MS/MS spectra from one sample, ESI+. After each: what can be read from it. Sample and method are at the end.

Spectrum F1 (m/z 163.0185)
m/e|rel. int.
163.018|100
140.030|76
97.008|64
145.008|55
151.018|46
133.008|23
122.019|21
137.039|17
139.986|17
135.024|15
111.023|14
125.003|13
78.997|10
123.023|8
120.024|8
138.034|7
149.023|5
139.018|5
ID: Losses from the precursor: H2O to 145.008, CO to 135.024, CH2O to 133.008. No confident formula. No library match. tR 0.6 min.

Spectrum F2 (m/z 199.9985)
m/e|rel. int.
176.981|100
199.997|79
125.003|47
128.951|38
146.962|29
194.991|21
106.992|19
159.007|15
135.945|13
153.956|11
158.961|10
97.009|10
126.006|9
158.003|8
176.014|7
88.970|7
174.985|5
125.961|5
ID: Likely inorganic or metal-containing ion. (p = 0.80). tR 1.9 min.

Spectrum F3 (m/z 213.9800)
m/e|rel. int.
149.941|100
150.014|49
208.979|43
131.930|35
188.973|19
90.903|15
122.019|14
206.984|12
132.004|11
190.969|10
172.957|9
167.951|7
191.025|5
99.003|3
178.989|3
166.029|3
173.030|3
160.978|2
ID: Likely inorganic or metal-containing ion. (p = 0.80). tR 5.3 min.

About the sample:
Acquired on: Q-Exactive
Sample: run type: blank
Study: Pseudonitzschia Metabolomes
Tags: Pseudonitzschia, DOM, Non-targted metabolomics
